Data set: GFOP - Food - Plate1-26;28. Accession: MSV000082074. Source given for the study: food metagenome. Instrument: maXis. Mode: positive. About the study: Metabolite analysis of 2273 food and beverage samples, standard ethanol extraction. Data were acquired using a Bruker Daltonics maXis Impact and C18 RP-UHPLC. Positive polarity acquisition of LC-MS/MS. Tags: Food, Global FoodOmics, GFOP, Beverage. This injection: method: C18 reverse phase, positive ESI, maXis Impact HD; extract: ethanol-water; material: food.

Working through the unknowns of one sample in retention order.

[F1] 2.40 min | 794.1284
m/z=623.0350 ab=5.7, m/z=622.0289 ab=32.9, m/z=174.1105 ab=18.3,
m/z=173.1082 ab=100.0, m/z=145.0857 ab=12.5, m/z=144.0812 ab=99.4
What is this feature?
Low-mass fragments fit 173.1082 C11H13N2+, 144.0812 C10H10N+. No formula scored well. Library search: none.

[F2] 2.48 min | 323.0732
m/z=306.0464 ab=6.3 ann=C11H16NO5S2+ (loss of NH3), m/z=282.0331 ab=6.9, m/z=265.0066 ab=11.7 ann=C8H11NO5S2+•,
m/z=260.0406 ab=5.8 ann=C10H14NO3S2+ (loss of CH5NO2), m/z=249.0541 ab=36.5 ann=C8H13N2O5S+ (loss of C3H6S), m/z=232.0275 ab=25.2 ann=C8H10NO5S+ (loss of C3H9NS),
m/z=219.0009 ab=8.2, m/z=217.0835 ab=11.3 ann=C9H17N2S2+, m/z=203.0501 ab=10.6,
m/z=201.0619 ab=8.0, m/z=200.0524 ab=15.2, m/z=199.0721 ab=18.4 ann=C8H11N2O4+,
m/z=194.0314 ab=24.1 ann=C6H12NO2S2+, m/z=188.0395 ab=5.9, m/z=186.0226 ab=28.9 ann=C7H8NO3S+,
m/z=177.0051 ab=9.9, m/z=173.0924 ab=9.9 ann=C7H13N2O3+, m/z=160.0051 ab=6.3,
m/z=156.0653 ab=18.7 ann=C7H10NO3+, m/z=155.0548 ab=5.9, m/z=154.0491 ab=19.4 ann=C7H8NO3+,
m/z=153.0662 ab=13.5 ann=C7H9N2O2+, m/z=152.9899 ab=18.3, m/z=151.9833 ab=63.8 ann=C3H6NO2S2+,
m/z=148.0248 ab=20.5, m/z=144.0661 ab=29.7 ann=C6H10NO3+, m/z=131.0531 ab=5.8,
m/z=130.0498 ab=92.3 ann=C5H8NO3+, m/z=129.0663 ab=12.8 ann=C5H9N2O2+, m/z=120.0116 ab=61.1 ann=C3H6NO2S+,
m/z=104.9835 ab=28.3 ann=C3H5S2+, m/z=102.0543 ab=9.4 ann=C4H8NO2+, m/z=85.0472 ab=6.9,
m/z=84.0445 ab=100.0 ann=C4H6NO+, m/z=74.0056 ab=8.9 ann=C2H4NS+, m/z=73.0114 ab=40.7 ann=C3H5S+
What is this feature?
Tentatively gamma-glutamyl-S-allylmercaptocysteine, C=CCSSCC(NC(=O)CCC(N)C(=O)O)C(=O)O (C11H18N2O5S2, [M+H]+).
Possible structures for C11H18N2O5S2 [M+H]+ (probability): gamma-glutamyl-S-allylmercaptocysteine, C=CCSSCC(NC(=O)CCC(N)C(=O)O)C(=O)O 0.68 | not listed 0.32

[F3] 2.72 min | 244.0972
m/z=244.0965 ab=13.3 ann=precursor, m/z=183.1000 ab=7.3, m/z=182.0956 ab=39.0 ann=C13H12N+ (loss of CH2O3),
m/z=172.1116 ab=12.8 ann=C12H14N+ (loss of C2O3), m/z=170.0946 ab=5.7, m/z=169.0846 ab=6.4,
m/z=168.0803 ab=25.9 ann=C12H10N+ (loss of C2H4O3), m/z=167.0731 ab=19.9 ann=C12H9N+•, m/z=157.0880 ab=16.9 ann=C11H11N+•,
m/z=156.0825 ab=6.0, m/z=146.0610 ab=7.3 ann=C9H8NO+ (loss of C5H6O2), m/z=144.0804 ab=11.4 ann=C10H10N+,
m/z=131.0491 ab=27.7 ann=C9H7O+, m/z=130.0642 ab=7.3 ann=C9H8N+, m/z=108.0525 ab=4.2,
m/z=107.0494 ab=46.2 ann=C7H7O+, m/z=105.0700 ab=4.9 ann=C8H9+, m/z=105.0464 ab=5.9,
m/z=104.0572 ab=5.6, m/z=103.0545 ab=100.0 ann=C8H7+, m/z=96.0445 ab=44.3 ann=C5H6NO+,
m/z=86.0961 ab=4.7, m/z=79.0550 ab=23.6 ann=C6H7+
Identity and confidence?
Ion C14H14NO3+, likely [M+H]+ of C14H13NO3; structure open.
Possible structures (probability): 3-phenyl-2-pyridin-2-yloxypropanoic acid, O=C(O)C(Cc1ccccc1)Oc1ccccn1 as [M+H]+ 0.15 | 2-(2-formylpyrrol-1-yl)-3-phenylpropanoic acid, O=Cc1cccn1C(Cc1ccccc1)C(=O)O as [M+H]+ 0.06 | 2-(3-hydroxypyridin-1-ium-1-yl)-3-phenylpropanoate, O=C(O)C(Cc1ccccc1)[n+]1cccc(O)c1 as [M]+ 0.04 | 3-(4-oxo-1-pyridinyl)-2-phenylpropanoic acid, O=C(O)C(Cn1ccc(=O)cc1)c1ccccc1 as [M+H]+ 0.04 | not listed 0.71

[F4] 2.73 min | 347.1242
m/z=347.1259 ab=27.5 ann=precursor, m/z=331.1340 ab=9.3, m/z=330.1186 ab=11.6,
m/z=329.1120 ab=66.1, m/z=312.1060 ab=18.7, m/z=311.1035 ab=96.1 ann=C17H15N2O4+ (loss of 2 H2O),
m/z=302.1234 ab=11.0, m/z=301.1199 ab=82.1, m/z=294.0973 ab=11.7,
m/z=293.0932 ab=53.4 ann=C17H13N2O3+ (loss of 3 H2O), m/z=284.1120 ab=9.4, m/z=283.1080 ab=69.1 ann=C16H15N2O3+ (loss of CH2O2 + H2O),
m/z=275.0853 ab=12.6, m/z=265.0969 ab=30.9 ann=C16H13N2O2+ (loss of CH6O4), m/z=254.0795 ab=15.3 ann=C12H14O6+•,
m/z=251.0838 ab=8.9, m/z=247.0857 ab=15.9 ann=C16H11N2O+, m/z=240.0884 ab=7.8,
m/z=239.0814 ab=45.3 ann=C14H11N2O2+, m/z=237.1026 ab=10.7 ann=C15H13N2O+, m/z=235.0845 ab=25.5 ann=C12H13NO4+•,
m/z=234.0780 ab=8.6, m/z=223.0856 ab=15.0, m/z=222.0783 ab=27.0 ann=C14H10N2O+•,
m/z=221.0719 ab=32.6 ann=C14H9N2O+, m/z=219.0924 ab=13.0 ann=C15H11N2+, m/z=213.0672 ab=11.1,
m/z=212.0933 ab=18.4, m/z=211.0880 ab=100.0, m/z=210.0794 ab=15.5 ann=C13H10N2O+•,
m/z=206.0863 ab=17.5, m/z=197.0712 ab=17.1 ann=C12H9N2O+, m/z=195.0920 ab=28.5 ann=C13H11N2+,
m/z=195.0578 ab=9.9, m/z=194.0837 ab=16.0 ann=C13H10N2+•, m/z=193.0763 ab=41.7 ann=C13H9N2+
Best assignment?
Ion C17H19N2O6+, likely [M+H]+ of C17H18N2O6; structure open.
Possible structures for C17H18N2O6 [M+H]+ (probability): O=C(O)c1cc2c([nH]c3ccccc32)c(C(O)CC(O)C(O)CO)n1 (in silico) 0.14 | not listed 0.86

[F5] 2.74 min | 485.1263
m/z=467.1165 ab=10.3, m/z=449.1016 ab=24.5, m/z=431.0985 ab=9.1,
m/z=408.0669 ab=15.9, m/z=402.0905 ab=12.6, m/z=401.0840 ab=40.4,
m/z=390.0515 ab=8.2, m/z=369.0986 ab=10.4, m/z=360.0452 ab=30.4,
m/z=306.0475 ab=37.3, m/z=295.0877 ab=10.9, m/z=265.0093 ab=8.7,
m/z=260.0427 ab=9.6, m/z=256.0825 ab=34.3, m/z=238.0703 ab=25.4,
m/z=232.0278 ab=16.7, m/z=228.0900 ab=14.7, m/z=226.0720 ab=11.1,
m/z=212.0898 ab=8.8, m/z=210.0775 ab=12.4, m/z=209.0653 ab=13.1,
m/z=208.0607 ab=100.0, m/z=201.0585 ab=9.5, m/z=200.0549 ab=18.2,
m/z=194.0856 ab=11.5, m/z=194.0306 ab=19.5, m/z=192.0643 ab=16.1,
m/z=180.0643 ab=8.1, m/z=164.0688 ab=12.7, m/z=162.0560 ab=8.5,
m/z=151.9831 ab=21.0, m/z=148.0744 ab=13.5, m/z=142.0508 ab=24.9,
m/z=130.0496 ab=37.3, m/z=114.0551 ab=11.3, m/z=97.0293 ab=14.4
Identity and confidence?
Precursor loses H2O to 467.1165. Low-mass fragments fit 130.0496 C5H8NO3+, 114.0551 C5H8NO2+. No formula scored well. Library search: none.

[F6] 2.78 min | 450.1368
m/z=447.1790 ab=8.2, m/z=409.0963 ab=13.0 ann=C14H23N3O7S2+•, m/z=366.2035 ab=13.8,
m/z=360.1268 ab=10.2, m/z=347.1170 ab=7.1 ann=C15H23O7S+, m/z=314.1352 ab=6.1,
m/z=281.0585 ab=6.5, m/z=280.0531 ab=32.0, m/z=273.1410 ab=8.4,
m/z=273.0889 ab=21.6, m/z=263.0269 ab=7.1, m/z=255.1342 ab=30.4 ann=C12H19N2O4+,
m/z=239.1486 ab=5.9 ann=C10H23O6+, m/z=237.1247 ab=10.3, m/z=235.1109 ab=12.4,
m/z=231.0809 ab=24.8, m/z=214.0548 ab=21.8, m/z=207.1130 ab=36.0 ann=C11H15N2O2+,
m/z=182.0645 ab=12.8 ann=C9H12NOS+, m/z=178.0513 ab=5.8, m/z=174.0753 ab=10.6 ann=C7H12NO4+,
m/z=173.0910 ab=10.8, m/z=170.0832 ab=6.4, m/z=155.0739 ab=5.6,
m/z=145.0331 ab=7.9, m/z=138.0545 ab=5.5 ann=C7H8NO2+, m/z=130.0497 ab=19.9 ann=C5H8NO3+,
m/z=129.1029 ab=5.9 ann=C6H13N2O+, m/z=127.0213 ab=51.7 ann=C6H7OS+, m/z=126.0140 ab=8.8,
m/z=117.0551 ab=8.7, m/z=116.0528 ab=100.0 ann=C5H10NS+, m/z=112.0398 ab=6.1 ann=C5H6NO2+,
m/z=99.0262 ab=29.8 ann=C5H7S+, m/z=87.0242 ab=7.1, m/z=84.0444 ab=10.0 ann=C4H6NO+
What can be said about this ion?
[M+H]+ of C17H27N3O7S2; a weak lead is CC=CSCC(NC(=O)CCC(N)C(=O)O)C(=O)NC(CS(=O)C=CC)C(=O)O or something close to it.

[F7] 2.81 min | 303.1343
m/z=303.1362 ab=5.5 ann=precursor, m/z=286.1284 ab=4.8, m/z=285.1231 ab=37.0 ann=C16H17N2O3+ (loss of H2O),
m/z=267.1125 ab=4.5 ann=C16H15N2O2+ (loss of 2 H2O), m/z=241.0984 ab=5.7, m/z=225.1016 ab=4.1 ann=C14H13N2O+ (loss of C2H6O3),
m/z=207.0923 ab=11.0 ann=C14H11N2+ (loss of C2H8O4), m/z=206.0844 ab=4.4, m/z=196.0945 ab=16.3,
m/z=195.0919 ab=100.0 ann=C13H11N2+
What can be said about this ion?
Tentatively Aspergillspin B, OCC(O)C(O)CC(O)c1nccc2c1[nH]c1ccccc12 (C16H18N2O4, [M+H]+). Likely class: Harmala alkaloids.
Possible structures for C16H18N2O4 [M+H]+ (probability): Aspergillspin B, OCC(O)C(O)CC(O)c1nccc2c1[nH]c1ccccc12 0.63 | not listed 0.37

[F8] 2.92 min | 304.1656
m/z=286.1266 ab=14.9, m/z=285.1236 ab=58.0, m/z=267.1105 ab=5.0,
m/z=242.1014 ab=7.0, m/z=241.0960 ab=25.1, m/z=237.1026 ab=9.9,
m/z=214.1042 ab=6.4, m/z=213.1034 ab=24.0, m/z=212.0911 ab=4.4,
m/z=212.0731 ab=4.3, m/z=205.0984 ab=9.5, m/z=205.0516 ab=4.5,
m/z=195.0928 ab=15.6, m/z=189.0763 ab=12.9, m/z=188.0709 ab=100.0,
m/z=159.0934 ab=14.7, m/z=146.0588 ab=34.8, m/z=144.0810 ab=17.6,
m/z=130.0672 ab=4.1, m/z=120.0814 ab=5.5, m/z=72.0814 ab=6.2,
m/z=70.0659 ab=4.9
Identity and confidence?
Composition C16H22N3O3+; not identified further. A better scan would help confirm this.

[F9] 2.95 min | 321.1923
m/z=264.1440 ab=5.8, m/z=263.1388 ab=22.5 ann=C14H19N2O3+ (loss of C2H6N2), m/z=263.0965 ab=5.1,
m/z=252.1534 ab=4.8, m/z=251.1524 ab=15.1 ann=C14H21NO3+•, m/z=235.1214 ab=9.3,
m/z=234.1233 ab=24.0 ann=C12H16N3O2+ (loss of C4H9NO), m/z=233.1370 ab=7.4, m/z=226.0814 ab=4.9,
m/z=224.0849 ab=6.9, m/z=223.1543 ab=8.3, m/z=197.1635 ab=7.1,
m/z=178.1342 ab=10.9 ann=C10H16N3+, m/z=176.1148 ab=7.7, m/z=175.1241 ab=11.2,
m/z=166.0867 ab=4.7 ann=C9H12NO2+, m/z=166.0612 ab=24.0 ann=C7H8N3O2+, m/z=141.0942 ab=18.0,
m/z=137.0776 ab=4.8, m/z=129.1024 ab=8.9 ann=C6H13N2O+, m/z=123.0779 ab=10.2,
m/z=120.0805 ab=18.3 ann=C8H10N+, m/z=110.0714 ab=100.0 ann=C5H8N3+, m/z=95.0871 ab=13.8,
m/z=93.0480 ab=8.3, m/z=86.0957 ab=6.9 ann=C5H12N+, m/z=84.0822 ab=40.4,
m/z=70.0655 ab=15.2 ann=C4H8N+
Best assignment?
Ion C16H25N4O3+, likely [M+H]+ of C16H24N4O3; structure open. A better scan would help confirm this.
Possible structures for C16H24N4O3 [M+H]+ (probability): CN=C(N)NCCCCNC(=O)C=Cc1ccc(O)c(OC)c1 (in silico) 0.16 | not listed 0.84

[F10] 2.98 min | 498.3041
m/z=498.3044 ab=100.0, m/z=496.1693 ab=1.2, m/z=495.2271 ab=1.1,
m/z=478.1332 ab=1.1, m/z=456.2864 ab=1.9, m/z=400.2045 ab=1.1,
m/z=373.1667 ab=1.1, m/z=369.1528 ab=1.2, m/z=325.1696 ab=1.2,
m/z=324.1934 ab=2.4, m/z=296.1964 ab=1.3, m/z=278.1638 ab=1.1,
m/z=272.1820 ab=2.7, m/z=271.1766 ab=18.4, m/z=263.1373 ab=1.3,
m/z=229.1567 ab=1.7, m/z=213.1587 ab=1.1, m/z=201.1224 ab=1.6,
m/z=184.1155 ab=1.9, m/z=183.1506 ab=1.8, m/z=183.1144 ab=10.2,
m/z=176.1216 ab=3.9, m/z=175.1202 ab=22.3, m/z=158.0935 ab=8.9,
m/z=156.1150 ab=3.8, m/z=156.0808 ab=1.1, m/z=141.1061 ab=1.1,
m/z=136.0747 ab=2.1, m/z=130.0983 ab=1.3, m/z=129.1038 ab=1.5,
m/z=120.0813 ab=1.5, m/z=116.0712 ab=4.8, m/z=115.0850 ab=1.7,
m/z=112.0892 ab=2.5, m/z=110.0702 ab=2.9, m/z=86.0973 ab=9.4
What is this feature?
Low-mass fragments fit 120.0813 C8H10N+, 116.0712 C5H10NO2+. No formula scored well. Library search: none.

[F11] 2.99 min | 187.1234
m/z=171.1012 ab=4.8, m/z=170.0958 ab=42.0 ann=C12H12N+ (loss of NH3), m/z=168.0817 ab=15.8,
m/z=167.0739 ab=4.1, m/z=159.0999 ab=7.6, m/z=158.0968 ab=100.0 ann=C11H12N+ (loss of CH3N),
m/z=155.0715 ab=25.7, m/z=154.0652 ab=12.2, m/z=144.0793 ab=14.9,
m/z=143.0733 ab=80.9 ann=C10H9N+•, m/z=142.0643 ab=4.3 ann=C10H8N+ (loss of C2H7N), m/z=141.0672 ab=5.1,
m/z=130.0643 ab=9.8 ann=C9H8N+ (loss of C3H7N), m/z=128.0614 ab=7.3, m/z=117.0587 ab=6.0
What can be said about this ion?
Tentatively Tetrahydroharman, CC1NCCc2c1[nH]c1ccccc21 (C12H14N2, [M+H]+).
Possible structures for C12H14N2 [M+H]+ (probability): Tetrahydroharman, CC1NCCc2c1[nH]c1ccccc21 0.63 | 1-methyl-2,3,4,5-tetrahydro-1H-pyrido[4,3-b]indole, CC1NCCc2[nH]c3ccccc3c21 0.06 | not listed 0.31

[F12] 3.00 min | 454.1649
m/z=413.1274 ab=4.1, m/z=351.1436 ab=4.2 ann=C18H23O7+, m/z=284.0830 ab=9.4,
m/z=277.1193 ab=10.1 ann=C14H17N2O4+, m/z=249.1232 ab=11.0 ann=C13H17N2O3+, m/z=235.1070 ab=5.9 ann=C12H15N2O3+,
m/z=186.0909 ab=4.0 ann=C12H12NO+, m/z=130.0506 ab=4.1 ann=C5H8NO3+, m/z=121.0852 ab=8.7,
m/z=120.0809 ab=100.0 ann=C8H10N+
What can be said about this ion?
Ion C20H28N3O7S+, likely [M+H]+ of C20H27N3O7S; structure open.
Possible structures for C20H27N3O7S [M+H]+ (probability): C=CC[S+]([O-])CC(NC(=O)C(Cc1ccccc1)NC(=O)CCC(N)C(=O)O)C(=O)O (in silico) 0.16 | not listed 0.84

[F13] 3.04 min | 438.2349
m/z=436.1892 ab=5.2, m/z=435.1827 ab=8.4, m/z=420.2595 ab=4.4,
m/z=402.2486 ab=4.1, m/z=277.1830 ab=9.7, m/z=276.1813 ab=71.9 ann=C13H26NO5+,
m/z=258.1702 ab=35.1 ann=C13H24NO4+, m/z=257.1355 ab=4.9, m/z=230.1782 ab=5.7,
m/z=221.1299 ab=4.1, m/z=213.1250 ab=9.1, m/z=212.1648 ab=17.5 ann=C12H22NO2+,
m/z=212.1135 ab=4.1 ann=C7H18NO6+, m/z=175.1188 ab=4.2, m/z=165.0921 ab=10.0 ann=C10H13O2+,
m/z=137.0594 ab=14.5 ann=C8H9O2+, m/z=136.0746 ab=6.8, m/z=135.0839 ab=5.8,
m/z=134.0809 ab=100.0 ann=C5H12NO3+, m/z=133.0653 ab=5.0 ann=C9H9O+, m/z=129.0998 ab=4.9,
m/z=127.0354 ab=5.2, m/z=125.0934 ab=6.3, m/z=120.0784 ab=4.3,
m/z=117.0549 ab=7.4 ann=C5H9O3+, m/z=110.0717 ab=7.9, m/z=86.0983 ab=8.5
Annotation?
Ion formula probably C19H36NO10+.

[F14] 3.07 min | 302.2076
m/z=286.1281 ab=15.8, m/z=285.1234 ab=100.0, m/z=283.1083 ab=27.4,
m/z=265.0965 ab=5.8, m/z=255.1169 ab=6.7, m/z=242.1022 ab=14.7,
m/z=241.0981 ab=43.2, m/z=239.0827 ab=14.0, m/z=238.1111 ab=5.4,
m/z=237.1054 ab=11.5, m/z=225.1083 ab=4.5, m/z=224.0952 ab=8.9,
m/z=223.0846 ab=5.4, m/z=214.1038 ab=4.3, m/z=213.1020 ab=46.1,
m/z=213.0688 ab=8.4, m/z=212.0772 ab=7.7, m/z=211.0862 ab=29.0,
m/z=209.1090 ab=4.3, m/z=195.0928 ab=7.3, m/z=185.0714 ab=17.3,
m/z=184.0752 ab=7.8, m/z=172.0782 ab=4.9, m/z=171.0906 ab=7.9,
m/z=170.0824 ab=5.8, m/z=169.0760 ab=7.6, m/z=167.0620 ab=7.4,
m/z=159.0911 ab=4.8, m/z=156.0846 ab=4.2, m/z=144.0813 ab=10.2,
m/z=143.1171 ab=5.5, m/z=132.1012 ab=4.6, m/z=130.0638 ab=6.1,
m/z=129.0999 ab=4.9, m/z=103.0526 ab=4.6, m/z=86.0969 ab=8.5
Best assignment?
Ion formula probably C14H28N3O4+. This spectrum alone may not be enough to confirm it. Some main peaks are unassigned, so the spectrum may be mixed.

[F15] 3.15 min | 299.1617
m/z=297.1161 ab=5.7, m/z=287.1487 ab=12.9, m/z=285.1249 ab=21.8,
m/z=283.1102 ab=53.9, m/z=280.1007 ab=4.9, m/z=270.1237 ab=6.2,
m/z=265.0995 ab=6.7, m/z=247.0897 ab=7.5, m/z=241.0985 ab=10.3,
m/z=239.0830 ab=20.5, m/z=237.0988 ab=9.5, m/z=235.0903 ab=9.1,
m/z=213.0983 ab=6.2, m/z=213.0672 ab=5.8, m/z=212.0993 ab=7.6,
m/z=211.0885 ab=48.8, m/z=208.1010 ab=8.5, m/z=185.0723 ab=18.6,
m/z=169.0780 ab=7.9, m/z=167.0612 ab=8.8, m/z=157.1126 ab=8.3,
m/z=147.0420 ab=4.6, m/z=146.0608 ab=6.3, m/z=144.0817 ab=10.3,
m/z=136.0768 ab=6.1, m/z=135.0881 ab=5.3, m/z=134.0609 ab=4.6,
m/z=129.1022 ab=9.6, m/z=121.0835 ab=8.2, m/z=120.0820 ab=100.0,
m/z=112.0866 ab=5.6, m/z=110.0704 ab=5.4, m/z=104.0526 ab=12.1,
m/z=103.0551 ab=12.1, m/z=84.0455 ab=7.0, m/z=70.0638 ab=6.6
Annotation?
Low-mass fragments fit 129.1022 C6H13N2O+, 112.0866 C5H10N3+. No formula scored well. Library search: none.

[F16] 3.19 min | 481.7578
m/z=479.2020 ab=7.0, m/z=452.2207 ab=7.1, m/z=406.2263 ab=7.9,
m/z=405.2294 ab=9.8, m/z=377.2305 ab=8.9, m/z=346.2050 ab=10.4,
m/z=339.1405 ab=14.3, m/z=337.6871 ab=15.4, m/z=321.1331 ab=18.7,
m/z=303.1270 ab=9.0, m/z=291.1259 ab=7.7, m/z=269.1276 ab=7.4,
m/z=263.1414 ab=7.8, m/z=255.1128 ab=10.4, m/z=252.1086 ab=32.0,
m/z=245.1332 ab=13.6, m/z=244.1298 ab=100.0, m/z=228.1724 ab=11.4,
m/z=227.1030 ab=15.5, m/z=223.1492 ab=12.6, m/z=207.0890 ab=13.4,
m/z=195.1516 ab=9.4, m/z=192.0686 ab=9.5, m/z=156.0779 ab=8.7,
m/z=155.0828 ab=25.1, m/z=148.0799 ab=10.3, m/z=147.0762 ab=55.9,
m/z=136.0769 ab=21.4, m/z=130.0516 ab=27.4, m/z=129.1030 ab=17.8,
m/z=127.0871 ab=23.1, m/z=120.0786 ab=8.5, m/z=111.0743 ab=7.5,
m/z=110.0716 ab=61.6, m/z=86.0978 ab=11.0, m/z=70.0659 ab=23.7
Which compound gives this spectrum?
Low-mass fragments fit 147.0762 C5H11N2O3+, 129.1030 C6H13N2O+, 127.0871 C6H11N2O+, 110.0716 C5H8N3+. Often a marker: 110.0716 (histidine immonium); isomers are possible. No formula scored well. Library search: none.
